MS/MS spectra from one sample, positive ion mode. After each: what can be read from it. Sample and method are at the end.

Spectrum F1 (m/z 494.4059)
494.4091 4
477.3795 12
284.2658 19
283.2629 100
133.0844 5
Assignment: The ion is C26H56NO7+. Much of the strong signal is not assigned to this ion. Elutes at 452 s.

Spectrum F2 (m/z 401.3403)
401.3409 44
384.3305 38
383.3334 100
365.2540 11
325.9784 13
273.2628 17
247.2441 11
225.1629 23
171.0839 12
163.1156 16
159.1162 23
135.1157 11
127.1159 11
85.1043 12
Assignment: Tentative composition C27H45O2+. Elutes at 464 s.

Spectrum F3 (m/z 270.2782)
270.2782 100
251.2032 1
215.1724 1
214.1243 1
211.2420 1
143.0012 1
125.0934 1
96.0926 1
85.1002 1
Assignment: Tentative composition C17H36NO+. A better scan would help confirm this. Elutes at 457 s.

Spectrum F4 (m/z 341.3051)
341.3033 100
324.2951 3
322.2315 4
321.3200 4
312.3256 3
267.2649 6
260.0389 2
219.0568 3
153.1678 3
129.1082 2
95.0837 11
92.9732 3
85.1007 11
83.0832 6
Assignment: Tentative composition C21H41O3+. Elutes at 466 s.

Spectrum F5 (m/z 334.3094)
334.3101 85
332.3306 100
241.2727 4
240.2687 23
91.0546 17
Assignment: The ion is C22H40NO+. A better scan would help confirm this. Elutes at 464 s.

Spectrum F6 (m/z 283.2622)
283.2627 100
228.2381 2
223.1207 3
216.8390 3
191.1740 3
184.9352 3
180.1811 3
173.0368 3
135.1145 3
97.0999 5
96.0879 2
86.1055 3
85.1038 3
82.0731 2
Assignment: The ion is C18H35O2+. May be an in-source fragment. Elutes at 452 s.

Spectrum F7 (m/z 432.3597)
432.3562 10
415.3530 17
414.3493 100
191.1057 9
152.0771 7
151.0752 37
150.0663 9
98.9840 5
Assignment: Tentative composition C26H46N3O2+. A better scan would help confirm this. Elutes at 468 s.

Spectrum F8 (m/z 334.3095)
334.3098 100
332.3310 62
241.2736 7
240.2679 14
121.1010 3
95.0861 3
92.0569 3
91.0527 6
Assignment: The ion is C22H40NO+. A better scan would help confirm this. Elutes at 463 s.

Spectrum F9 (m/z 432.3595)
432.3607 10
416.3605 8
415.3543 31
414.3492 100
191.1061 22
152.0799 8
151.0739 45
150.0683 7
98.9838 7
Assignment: Tentative composition C26H46N3O2+. A better scan would help confirm this. Elutes at 466 s.

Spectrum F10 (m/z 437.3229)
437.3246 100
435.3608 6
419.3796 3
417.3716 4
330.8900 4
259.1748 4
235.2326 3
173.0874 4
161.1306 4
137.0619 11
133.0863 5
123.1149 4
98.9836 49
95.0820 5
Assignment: Tentative composition C24H46NaO5+. This ion alone may not settle the call. Elutes at 463 s.
Peak assignments: 161.1306 = C12H17+; 437.3246 = C24H46NaO5+ (precursor)

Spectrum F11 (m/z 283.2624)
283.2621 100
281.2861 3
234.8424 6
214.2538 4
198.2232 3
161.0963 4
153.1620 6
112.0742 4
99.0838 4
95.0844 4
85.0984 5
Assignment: Tentative composition C18H35O2+. Elutes at 448 s.

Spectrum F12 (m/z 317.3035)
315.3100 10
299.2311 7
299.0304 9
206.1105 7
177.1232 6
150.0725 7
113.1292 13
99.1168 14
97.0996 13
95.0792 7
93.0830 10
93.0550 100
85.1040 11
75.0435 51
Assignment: Tentatively the lipid MG O-16:0 (C19H40O3, [M+H]+). Elutes at 450 s.
Peak assignments: 75.0435 = C3H7O2+; 93.0550 = C3H9O3+; 97.0996 = C7H13+; 99.1168 = C7H15+

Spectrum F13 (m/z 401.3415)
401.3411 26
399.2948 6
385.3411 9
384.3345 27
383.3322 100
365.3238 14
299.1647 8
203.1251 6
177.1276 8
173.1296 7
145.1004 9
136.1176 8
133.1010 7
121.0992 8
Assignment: The ion is C27H45O2+. Elutes at 463 s.

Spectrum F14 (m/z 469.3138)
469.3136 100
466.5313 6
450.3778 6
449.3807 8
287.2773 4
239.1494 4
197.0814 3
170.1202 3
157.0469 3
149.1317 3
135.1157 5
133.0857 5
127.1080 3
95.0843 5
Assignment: Tentative composition C24H46NaO7+. This ion alone may not settle the call. Elutes at 449 s.

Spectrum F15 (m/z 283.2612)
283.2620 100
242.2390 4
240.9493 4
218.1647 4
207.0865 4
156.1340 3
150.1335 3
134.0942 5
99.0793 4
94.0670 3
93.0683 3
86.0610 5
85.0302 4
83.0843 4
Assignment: The ion is C18H35O2+. A better scan would help confirm this. Elutes at 450 s.

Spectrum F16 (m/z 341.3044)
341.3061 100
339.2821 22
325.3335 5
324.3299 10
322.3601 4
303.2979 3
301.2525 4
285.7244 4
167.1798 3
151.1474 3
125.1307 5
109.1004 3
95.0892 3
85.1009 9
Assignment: Tentative composition C21H41O3+. May be an in-source fragment. Elutes at 459 s.

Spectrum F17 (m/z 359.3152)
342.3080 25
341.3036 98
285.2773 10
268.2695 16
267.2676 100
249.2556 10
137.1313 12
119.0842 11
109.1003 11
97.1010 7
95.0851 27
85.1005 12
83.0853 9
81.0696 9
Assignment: Likely the lipid MG 18:0 (C21H42O4, [M+H]+). Elutes at 464 s.
Peak assignments: 81.0696 = C6H9+; 83.0853 = C6H11+; 85.1005 = C6H13+; 95.0851 = C7H11+; 97.1010 = C7H13+; 109.1003 = C8H13+; 119.0842 = C9H11+; 137.1313 = C10H17+; 249.2556 = C18H33+ loss of C3H10O4; 267.2676 = C18H35O+ loss of C3H8O3; 285.2773 = C18H37O2+ loss of C3H6O2; 341.3036 = C21H41O3+ loss of H2O

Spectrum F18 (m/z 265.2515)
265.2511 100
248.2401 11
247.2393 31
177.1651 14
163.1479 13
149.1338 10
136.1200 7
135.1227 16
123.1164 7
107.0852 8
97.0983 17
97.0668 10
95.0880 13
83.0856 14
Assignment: Ion C18H33O+, likely [M+H]+ of C18H32O; structure open. Elutes at 461 s.

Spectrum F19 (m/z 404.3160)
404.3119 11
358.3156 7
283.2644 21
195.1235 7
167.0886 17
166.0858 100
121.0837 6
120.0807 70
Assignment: Likely Phe-C16:0, CCCCCCCCCCCCCCCC(=O)NC(Cc1ccccc1)C(=O)O or a close isomer (C25H41NO3, [M+H]+). Elutes at 450 s.
Peak assignments: 120.0807 = C8H10N+; 166.0858 = C9H12NO2+; 404.3119 = C25H42NO3+ (precursor)
Candidates for C25H41NO3 [M+H]+, with the chance of each: Phe-C16:0, CCCCCCCCCCCCCCCC(=O)NC(Cc1ccccc1)C(=O)O, p=0.86; something else, p=0.14

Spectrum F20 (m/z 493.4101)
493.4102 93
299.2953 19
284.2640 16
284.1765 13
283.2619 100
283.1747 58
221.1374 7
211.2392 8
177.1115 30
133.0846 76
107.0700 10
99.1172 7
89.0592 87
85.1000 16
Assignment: Ion C27H57O7+, likely [M+H]+ of C27H56O7; structure open. Elutes at 455 s.
Peak assignments: 85.1000 = C6H13+; 99.1172 = C7H15+; 107.0700 = C4H11O3+; 211.2392 = C15H31+; 283.1747 = C12H27O7+; 493.4102 = C27H57O7+ (precursor)
Candidates for C27H56O7 [M+H]+, with the chance of each: CCCCCCCCCCCCCCCOCCOCCOCCOCCOCCOCCO, p=0.45; something else, p=0.55

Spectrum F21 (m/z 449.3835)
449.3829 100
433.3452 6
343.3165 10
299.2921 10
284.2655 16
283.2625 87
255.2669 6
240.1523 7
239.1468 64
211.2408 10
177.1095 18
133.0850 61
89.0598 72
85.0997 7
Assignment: The ion is C25H53O6+. Elutes at 456 s.
Peak assignments: 85.0997 = C6H13+; 211.2408 = C15H31+; 239.1468 = C10H23O6+; 255.2669 = C17H35O+ loss of C8H18O5; 299.2921 = C19H39O2+ loss of C6H14O4; 343.3165 = C21H43O3+ loss of C4H10O3; 449.3829 = C25H53O6+ (precursor)

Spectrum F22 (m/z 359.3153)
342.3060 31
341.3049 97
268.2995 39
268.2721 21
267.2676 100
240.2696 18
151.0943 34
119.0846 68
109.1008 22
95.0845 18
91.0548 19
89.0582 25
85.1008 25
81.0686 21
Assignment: Ion C21H43O4+, likely [M+H]+ of C21H42O4; structure open. A better scan would help confirm this. Elutes at 460 s.
Peak assignments: 81.0686 = C6H9+; 85.1008 = C6H13+; 91.0548 = C7H7+; 95.0845 = C7H11+; 109.1008 = C8H13+; 119.0846 = C9H11+; 151.0943 = C6H15O4+; 267.2676 = C18H35O+ loss of C3H8O3; 341.3049 = C21H41O3+ loss of H2O

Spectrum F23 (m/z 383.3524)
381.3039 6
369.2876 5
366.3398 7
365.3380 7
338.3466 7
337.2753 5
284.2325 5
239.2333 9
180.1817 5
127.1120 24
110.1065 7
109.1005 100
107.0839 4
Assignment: Ion C24H47O3+, likely [M+H]+ of C24H46O3; structure open. Elutes at 467 s.
Peak assignments: 107.0839 = C8H11+; 109.1005 = C8H13+; 127.1120 = C8H15O+; 365.3380 = C24H45O2+ loss of H2O

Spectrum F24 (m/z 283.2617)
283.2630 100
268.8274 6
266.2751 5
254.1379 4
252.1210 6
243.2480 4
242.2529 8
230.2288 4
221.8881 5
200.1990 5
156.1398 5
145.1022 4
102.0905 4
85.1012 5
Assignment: The ion is C18H35O2+. A better scan would help confirm this. Elutes at 449 s.

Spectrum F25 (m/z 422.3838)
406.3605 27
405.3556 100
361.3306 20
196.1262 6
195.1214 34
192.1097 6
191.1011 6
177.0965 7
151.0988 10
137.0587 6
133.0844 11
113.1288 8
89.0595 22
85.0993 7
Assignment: Tentative composition C23H52NO5+. Elutes at 459 s.
Peak assignments: 195.1214 = C8H19O5+; 361.3306 = C21H45O4+ loss of C2H7NO; 405.3556 = C23H49O5+ loss of NH3
Candidates for C23H48O5 [M+NH4]+, with the chance of each: 2-[2-[2-(2-pentadecoxyethoxy)ethoxy]ethoxy]ethanol, CCCCCCCCCCCCCCCOCCOCCOCCOCCO, p=0.38; something else, p=0.62

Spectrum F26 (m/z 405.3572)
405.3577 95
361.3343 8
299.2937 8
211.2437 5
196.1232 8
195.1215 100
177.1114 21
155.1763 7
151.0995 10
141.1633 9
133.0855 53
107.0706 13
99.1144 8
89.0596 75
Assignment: Tentatively 2-[2-[2-(2-pentadecoxyethoxy)ethoxy]ethoxy]ethanol, CCCCCCCCCCCCCCCOCCOCCOCCOCCO or a related isomer (C23H48O5, [M+H]+). Elutes at 459 s.
Peak assignments: 107.0706 = C4H11O3+; 141.1633 = C10H21+; 195.1215 = C8H19O5+; 299.2937 = C19H39O2+ loss of C4H10O3; 405.3577 = C23H49O5+ (precursor)
Candidates for C23H48O5 [M+H]+, with the chance of each: 2-[2-[2-(2-pentadecoxyethoxy)ethoxy]ethoxy]ethanol, CCCCCCCCCCCCCCCOCCOCCOCCOCCO, p=0.63; something else, p=0.37

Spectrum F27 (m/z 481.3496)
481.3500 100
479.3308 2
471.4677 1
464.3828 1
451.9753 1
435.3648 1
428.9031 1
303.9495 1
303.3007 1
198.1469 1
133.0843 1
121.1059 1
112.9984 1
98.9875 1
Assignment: Tentative composition C26H50NaO6+. This ion alone may not settle the call. Elutes at 461 s.

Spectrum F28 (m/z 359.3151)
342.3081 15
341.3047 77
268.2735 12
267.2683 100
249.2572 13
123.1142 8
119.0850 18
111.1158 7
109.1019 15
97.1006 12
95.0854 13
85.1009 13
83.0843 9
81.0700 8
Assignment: Likely the lipid MG 18:0 (C21H42O4, [M+H]+). Elutes at 466 s.
Peak assignments: 81.0700 = C6H9+; 83.0843 = C6H11+; 85.1009 = C6H13+; 95.0854 = C7H11+; 97.1006 = C7H13+; 109.1019 = C8H13+; 111.1158 = C8H15+; 119.0850 = C9H11+; 249.2572 = C18H33+ loss of C3H10O4; 267.2683 = C18H35O+ loss of C3H8O3; 341.3047 = C21H41O3+ loss of H2O

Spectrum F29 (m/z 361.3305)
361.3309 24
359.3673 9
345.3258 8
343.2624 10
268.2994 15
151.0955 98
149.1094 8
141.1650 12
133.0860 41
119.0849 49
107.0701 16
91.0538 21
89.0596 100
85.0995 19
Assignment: Tentatively 2-[2-(2-pentadecoxyethoxy)ethoxy]ethanol, CCCCCCCCCCCCCCCOCCOCCOCCO or a related isomer (C21H44O4, [M+H]+). Elutes at 458 s.
Peak assignments: 85.0995 = C6H13+; 91.0538 = C7H7+; 107.0701 = C4H11O3+; 119.0849 = C9H11+; 151.0955 = C6H15O4+; 361.3309 = C21H45O4+ (precursor)
Candidates for C21H44O4 [M+H]+, with the chance of each: 2-[2-(2-pentadecoxyethoxy)ethoxy]ethanol, CCCCCCCCCCCCCCCOCCOCCOCCO, p=0.61; something else, p=0.39

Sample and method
Organism or sample type: Homo sapiens
Instrument: maXis impact HD
Study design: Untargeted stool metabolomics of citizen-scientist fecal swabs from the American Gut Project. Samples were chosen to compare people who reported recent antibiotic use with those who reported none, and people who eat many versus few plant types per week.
Material: stool (fecal swab)
Extract: 90% ethanol-water
Method: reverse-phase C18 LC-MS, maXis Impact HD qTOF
Data set: American Gut Phase 1 - Metabolomics
Accession: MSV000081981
